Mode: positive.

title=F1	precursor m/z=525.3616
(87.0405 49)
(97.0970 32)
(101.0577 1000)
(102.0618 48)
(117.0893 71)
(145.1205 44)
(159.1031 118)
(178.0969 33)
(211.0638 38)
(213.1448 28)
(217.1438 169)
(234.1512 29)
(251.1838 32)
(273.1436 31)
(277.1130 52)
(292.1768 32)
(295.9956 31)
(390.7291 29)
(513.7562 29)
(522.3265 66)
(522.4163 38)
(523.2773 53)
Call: Tentative composition C26H53O10+. Some main peaks are unassigned, so the spectrum may be mixed. Eluted at 7.0 min.

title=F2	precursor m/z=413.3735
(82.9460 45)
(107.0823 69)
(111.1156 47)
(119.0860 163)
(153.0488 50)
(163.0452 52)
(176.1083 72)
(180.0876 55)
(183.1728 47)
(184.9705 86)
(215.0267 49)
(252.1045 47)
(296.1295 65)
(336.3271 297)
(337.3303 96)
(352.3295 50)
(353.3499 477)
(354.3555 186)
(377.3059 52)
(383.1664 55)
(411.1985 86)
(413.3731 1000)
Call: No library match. Formula: undetermined. Mass differences fit C2H4O2 to 353.3499. Low-mass fragments fit 111.1156 C8H15+. Eluted at 7.2 min.

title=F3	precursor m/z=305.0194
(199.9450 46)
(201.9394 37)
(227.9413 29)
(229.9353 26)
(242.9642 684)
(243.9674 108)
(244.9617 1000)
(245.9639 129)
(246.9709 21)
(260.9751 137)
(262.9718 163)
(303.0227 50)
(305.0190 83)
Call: Likely inorganic or metal-containing ion. (p = 0.80). Eluted at 7.3 min.

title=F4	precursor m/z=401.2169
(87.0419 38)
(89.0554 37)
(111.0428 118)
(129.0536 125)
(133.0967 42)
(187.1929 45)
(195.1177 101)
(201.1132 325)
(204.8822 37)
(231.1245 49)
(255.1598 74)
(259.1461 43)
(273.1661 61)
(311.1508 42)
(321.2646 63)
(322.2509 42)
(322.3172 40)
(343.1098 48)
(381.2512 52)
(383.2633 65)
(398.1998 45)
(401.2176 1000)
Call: Possibly a dimer of the ion at 201.1132. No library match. Formula: undetermined. Low-mass fragments fit 133.0967 C5H13N2O2+, 129.0536 C6H9O3+. Eluted at 7.0 min.

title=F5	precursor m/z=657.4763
(99.0793 128) C6H11O+
(115.0746 112) C6H11O2+
(117.0898 1000) C6H13O2+
(133.0847 73) C6H13O3+
(175.1318 892) C9H19O3+
(176.1342 189)
(233.1725 633) C12H25O4+
(234.1725 151)
(281.0984 151)
(291.2145 242) C15H31O5+
(299.1528 72)
(343.1318 250)
(347.1612 83)
(349.2582 136)
(381.1516 105)
(387.1934 68)
(407.2972 105) C21H43O7+
(425.3119 86)
(453.8116 73)
(465.3492 119)
(553.2225 92)
(657.4798 409) C33H69O12+ (precursor)
Call: [M+H]+ of C33H68O12, probably PPG (11), CC(O)COC(C)COC(C)COC(C)COC(C)COC(C)COC(C)COC(C)COC(C)COC(C)COC(C)CO. Likely class: Organooxygen compounds. (p = 0.85). Eluted at 7.2 min.
Ranked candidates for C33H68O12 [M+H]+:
PPG (11), CC(O)COC(C)COC(C)COC(C)COC(C)COC(C)COC(C)COC(C)COC(C)COC(C)COC(C)CO, p=0.85
none of these, p=0.15

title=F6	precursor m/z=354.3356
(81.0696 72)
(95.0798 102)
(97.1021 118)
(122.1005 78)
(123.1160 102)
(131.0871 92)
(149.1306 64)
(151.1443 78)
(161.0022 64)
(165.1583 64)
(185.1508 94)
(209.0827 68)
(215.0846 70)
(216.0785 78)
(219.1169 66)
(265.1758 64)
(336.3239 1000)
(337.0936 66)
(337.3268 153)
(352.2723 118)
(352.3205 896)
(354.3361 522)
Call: Composition C22H44NO2+; not identified further. Eluted at 7.0 min.

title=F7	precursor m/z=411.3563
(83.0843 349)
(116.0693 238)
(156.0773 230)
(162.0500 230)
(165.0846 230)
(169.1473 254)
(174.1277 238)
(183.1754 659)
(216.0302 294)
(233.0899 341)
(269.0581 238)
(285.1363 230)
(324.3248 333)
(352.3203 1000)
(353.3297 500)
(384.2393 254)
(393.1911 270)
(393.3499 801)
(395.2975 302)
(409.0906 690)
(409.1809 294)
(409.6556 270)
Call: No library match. Formula: undetermined. Low-mass fragments fit 116.0693 C5H10NO2+, 83.0843 C6H11+. Eluted at 7.0 min.

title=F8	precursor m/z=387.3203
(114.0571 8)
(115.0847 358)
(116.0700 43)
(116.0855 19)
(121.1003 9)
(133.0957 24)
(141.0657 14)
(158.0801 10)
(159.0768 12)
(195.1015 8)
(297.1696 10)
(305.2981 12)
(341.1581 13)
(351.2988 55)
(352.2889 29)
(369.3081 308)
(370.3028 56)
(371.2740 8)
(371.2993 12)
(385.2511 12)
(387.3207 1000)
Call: Composition C21H43N2O4+; not identified further. A better scan would help confirm this. Eluted at 7.1 min.

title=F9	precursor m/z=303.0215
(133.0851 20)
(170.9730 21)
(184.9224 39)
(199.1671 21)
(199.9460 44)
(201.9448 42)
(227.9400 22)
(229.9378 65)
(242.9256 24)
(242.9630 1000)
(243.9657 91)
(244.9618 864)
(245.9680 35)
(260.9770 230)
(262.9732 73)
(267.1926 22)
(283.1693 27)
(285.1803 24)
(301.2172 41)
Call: Tentative composition C12H16BrO4+. Eluted at 7.4 min.

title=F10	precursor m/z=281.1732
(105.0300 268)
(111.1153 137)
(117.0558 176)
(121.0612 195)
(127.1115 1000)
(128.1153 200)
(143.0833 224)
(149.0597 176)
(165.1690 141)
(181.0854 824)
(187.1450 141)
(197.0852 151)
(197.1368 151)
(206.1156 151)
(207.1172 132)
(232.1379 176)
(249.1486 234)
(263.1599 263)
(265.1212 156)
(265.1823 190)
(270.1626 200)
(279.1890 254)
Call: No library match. Candidate ion formulas, none certain: C16H25O4+, score 0.25. Low-mass fragments fit 127.1115 C8H15O+. Eluted at 7.0 min.

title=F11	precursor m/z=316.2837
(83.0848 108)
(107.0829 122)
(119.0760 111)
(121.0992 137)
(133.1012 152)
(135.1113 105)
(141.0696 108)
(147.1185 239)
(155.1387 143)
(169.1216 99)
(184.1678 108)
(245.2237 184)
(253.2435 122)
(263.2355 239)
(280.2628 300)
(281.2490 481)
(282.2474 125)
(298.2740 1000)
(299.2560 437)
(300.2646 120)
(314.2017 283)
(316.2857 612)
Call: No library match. Formula: undetermined. Mass differences fit NH3 to 299.2560. Low-mass fragments fit 83.0848 C6H11+. Eluted at 7.1 min.

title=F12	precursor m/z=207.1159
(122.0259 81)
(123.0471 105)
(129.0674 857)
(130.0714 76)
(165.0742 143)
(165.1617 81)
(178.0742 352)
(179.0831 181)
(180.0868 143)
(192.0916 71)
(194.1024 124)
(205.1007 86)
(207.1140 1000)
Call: Tentative composition C16H15+. The call may need more than this one scan. Some main peaks are unassigned, so the spectrum may be mixed. Eluted at 7.0 min.

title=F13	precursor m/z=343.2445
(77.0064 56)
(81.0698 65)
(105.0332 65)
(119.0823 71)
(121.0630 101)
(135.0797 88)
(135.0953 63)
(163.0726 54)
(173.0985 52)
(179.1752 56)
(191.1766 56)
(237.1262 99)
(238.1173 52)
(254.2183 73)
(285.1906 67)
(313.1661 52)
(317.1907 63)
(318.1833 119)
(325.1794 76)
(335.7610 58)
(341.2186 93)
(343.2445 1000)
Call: Composition C17H36NaO5+; not identified further. Another ion of the same compound would help confirm this. Eluted at 7.3 min.

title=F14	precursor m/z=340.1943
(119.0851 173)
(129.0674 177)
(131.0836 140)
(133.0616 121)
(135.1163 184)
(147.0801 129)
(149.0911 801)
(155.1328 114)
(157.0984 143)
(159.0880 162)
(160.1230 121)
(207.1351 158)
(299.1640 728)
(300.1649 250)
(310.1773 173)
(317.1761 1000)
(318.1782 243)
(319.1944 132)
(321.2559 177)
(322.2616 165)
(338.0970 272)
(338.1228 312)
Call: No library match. Formula: undetermined. Low-mass fragments fit 149.0911 C5H13N2O3+, 135.1163 C10H15+, 119.0851 C9H11+. Eluted at 7.2 min.

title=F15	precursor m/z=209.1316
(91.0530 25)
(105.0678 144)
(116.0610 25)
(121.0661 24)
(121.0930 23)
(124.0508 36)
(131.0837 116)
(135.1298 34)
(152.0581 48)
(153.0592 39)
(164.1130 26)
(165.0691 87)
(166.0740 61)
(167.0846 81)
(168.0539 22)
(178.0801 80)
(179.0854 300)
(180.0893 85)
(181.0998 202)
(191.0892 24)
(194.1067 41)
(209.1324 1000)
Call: Tentative composition C16H17+. The call may need more than this one scan. Eluted at 7.3 min.

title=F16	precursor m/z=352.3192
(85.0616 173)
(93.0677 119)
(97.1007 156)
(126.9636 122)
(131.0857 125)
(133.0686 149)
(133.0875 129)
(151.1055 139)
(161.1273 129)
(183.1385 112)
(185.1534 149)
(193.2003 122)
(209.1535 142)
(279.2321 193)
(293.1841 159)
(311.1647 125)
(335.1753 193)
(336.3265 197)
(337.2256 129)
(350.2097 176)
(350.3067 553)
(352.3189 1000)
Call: Tentative composition C22H42NO2+. A better scan would help confirm this. Eluted at 7.1 min.

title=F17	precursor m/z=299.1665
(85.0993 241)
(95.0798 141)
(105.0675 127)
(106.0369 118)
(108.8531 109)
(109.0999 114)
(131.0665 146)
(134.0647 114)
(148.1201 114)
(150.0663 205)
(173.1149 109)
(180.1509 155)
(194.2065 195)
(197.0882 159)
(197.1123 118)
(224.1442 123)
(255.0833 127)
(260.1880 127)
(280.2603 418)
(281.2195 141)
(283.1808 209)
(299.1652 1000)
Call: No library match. Formula: undetermined. Low-mass fragments fit 109.0999 C8H13+. Eluted at 7.1 min.

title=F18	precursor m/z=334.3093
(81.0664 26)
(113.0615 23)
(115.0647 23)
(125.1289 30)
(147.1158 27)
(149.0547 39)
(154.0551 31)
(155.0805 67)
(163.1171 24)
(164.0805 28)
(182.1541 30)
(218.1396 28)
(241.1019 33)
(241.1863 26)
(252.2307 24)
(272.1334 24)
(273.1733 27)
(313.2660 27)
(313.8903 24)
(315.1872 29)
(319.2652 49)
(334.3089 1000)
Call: Tentative composition C22H40NO+. Another ion of the same compound would help confirm this. Eluted at 7.0 min.

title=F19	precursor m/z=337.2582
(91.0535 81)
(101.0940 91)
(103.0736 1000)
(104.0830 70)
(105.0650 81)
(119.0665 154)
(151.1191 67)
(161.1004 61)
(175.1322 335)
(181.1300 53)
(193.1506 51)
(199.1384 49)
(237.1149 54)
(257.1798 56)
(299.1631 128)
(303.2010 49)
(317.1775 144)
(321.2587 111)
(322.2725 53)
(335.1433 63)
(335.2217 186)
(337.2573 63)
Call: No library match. Formula: undetermined. Low-mass fragments fit 105.0650 C3H9N2O2+, 91.0535 C7H7+. Eluted at 7.2 min.

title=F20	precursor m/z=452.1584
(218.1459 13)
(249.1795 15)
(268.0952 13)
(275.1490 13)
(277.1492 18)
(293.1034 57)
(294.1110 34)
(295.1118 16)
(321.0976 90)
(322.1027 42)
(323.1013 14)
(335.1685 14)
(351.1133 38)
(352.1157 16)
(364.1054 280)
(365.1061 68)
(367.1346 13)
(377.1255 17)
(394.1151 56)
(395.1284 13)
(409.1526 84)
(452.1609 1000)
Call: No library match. Formula: undetermined. Eluted at 7.0 min.

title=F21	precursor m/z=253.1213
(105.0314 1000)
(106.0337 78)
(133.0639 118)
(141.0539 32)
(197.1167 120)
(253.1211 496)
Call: Tentative composition C17H17O2+. A better scan would help confirm this. Some main peaks are unassigned, so the spectrum may be mixed. Eluted at 7.1 min.

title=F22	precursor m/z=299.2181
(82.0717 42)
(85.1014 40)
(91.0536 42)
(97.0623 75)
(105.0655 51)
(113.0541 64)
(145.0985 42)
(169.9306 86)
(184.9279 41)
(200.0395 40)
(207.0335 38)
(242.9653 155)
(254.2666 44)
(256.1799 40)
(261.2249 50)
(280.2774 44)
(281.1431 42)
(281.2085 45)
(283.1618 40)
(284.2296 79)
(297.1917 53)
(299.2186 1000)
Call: Composition C15H32NaO4+; not identified further. Another ion of the same compound would help confirm this. Eluted at 7.3 min.

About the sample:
Study organism: Sediment community
Instrument: maXis
Method: maXis
Material: sediment extract
Dataset: Standards and Controls Relating to Belizean Sediment Metabolome Analysis
MassIVE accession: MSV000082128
